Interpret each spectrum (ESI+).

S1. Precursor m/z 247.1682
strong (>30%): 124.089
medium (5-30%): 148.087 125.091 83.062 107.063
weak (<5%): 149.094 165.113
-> Ion formula C12H19N6+; adduct and structure open. A better scan would help confirm this. Much of the strong signal is not assigned to this ion. Eluted at 527 s.

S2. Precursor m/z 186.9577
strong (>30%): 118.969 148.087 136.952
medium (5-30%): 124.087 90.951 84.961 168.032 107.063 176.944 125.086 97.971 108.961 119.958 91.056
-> Ion formula probably C4H5Cl2O4+. A better scan would help confirm this. Much of the strong signal is not assigned to this ion. Eluted at 546 s.

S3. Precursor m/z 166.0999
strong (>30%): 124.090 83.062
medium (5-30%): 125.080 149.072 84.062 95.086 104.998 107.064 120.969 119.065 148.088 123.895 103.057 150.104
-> Neutral losses: NH3 to 149.072, C2H2O to 124.090. Fragments with one fitting formula: 95.086 C7H11+. Formula: undetermined. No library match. Eluted at 500 s.

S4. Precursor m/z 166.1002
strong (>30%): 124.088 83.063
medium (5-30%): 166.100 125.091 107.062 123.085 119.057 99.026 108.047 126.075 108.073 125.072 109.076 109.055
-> Formula: undetermined. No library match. Eluted at 470 s.

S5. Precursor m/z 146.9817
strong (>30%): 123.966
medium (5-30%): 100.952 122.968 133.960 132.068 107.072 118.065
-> Likely inorganic or metal-containing ion. (p = 0.80). Eluted at 482 s.

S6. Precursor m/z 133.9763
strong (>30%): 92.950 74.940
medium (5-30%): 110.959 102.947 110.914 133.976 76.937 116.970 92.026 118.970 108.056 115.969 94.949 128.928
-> Likely inorganic or metal-containing ion. (p = 0.80). Eluted at 532 s.

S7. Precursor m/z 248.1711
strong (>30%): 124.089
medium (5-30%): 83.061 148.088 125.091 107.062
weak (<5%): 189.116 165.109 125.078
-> Ion formula probably C12H19N6+. The selected precursor is its M+1 isotope peak. Eluted at 521 s.

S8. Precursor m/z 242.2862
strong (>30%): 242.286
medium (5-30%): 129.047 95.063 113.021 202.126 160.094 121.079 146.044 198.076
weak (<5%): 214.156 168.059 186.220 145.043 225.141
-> Ion formula probably C16H36N+. A better scan would help confirm this. Eluted at 499 s.

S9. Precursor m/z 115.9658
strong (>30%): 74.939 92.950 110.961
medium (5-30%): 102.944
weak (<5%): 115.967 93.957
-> Likely inorganic or metal-containing ion. (p = 0.80). Eluted at 538 s.

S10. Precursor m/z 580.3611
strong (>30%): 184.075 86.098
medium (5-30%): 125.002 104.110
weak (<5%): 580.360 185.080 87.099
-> C28H55NO9P+; most likely C28H54NO9P as [M+H]+. No structure assigned. Likely class: Glycerophospholipids. (p = 0.91). Eluted at 528 s.

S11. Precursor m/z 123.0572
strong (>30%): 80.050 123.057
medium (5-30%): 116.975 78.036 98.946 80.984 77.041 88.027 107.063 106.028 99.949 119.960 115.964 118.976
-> Neutral losses: CH3NO to 78.036. Fragments with one fitting formula: 80.050 C5H6N+. Formula: undetermined. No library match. Eluted at 537 s.

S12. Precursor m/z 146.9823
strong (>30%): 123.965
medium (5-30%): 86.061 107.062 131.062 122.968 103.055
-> Likely inorganic or metal-containing ion. A better scan would help confirm this. (p = 0.66). Eluted at 517 s.

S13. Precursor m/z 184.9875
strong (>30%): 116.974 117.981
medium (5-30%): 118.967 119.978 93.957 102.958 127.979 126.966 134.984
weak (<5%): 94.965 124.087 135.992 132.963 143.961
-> Likely inorganic or metal-containing ion. (p = 0.80). Eluted at 532 s.

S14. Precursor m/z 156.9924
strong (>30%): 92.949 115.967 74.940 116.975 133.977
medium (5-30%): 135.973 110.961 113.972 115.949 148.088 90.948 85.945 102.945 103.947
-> Likely inorganic or metal-containing ion. (p = 0.80). Eluted at 537 s.

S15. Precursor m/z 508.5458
strong (>30%): 508.547 [precursor]
medium (5-30%): 256.265 [C16H34NO+] 284.296 [C18H38NO+] 88.077 [C4H10NO+]
weak (<5%): 102.091 [C5H12NO+] 85.103 257.269 84.081 [C5H10N+] 506.530 285.308 254.250 [C16H32NO+] 144.141 270.283 93.074
-> Ion formula probably C34H70NO+. (p = 0.63). Eluted at 480 s.
Candidates for C34H69NO [M+H]+, with the chance of each: 22% N-octadecylhexadecanamide, CCCCCCCCCCCCCCCCCCNC(=O)CCCCCCCCCCCCCCC; 13% N-hexadecyloctadecanamide, CCCCCCCCCCCCCCCCCC(=O)NCCCCCCCCCCCCCCCC; 65% none of these

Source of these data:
Source: Mus musculus
MS platform: maXis
Material: heart tissue
Health: uninfected control
Dataset: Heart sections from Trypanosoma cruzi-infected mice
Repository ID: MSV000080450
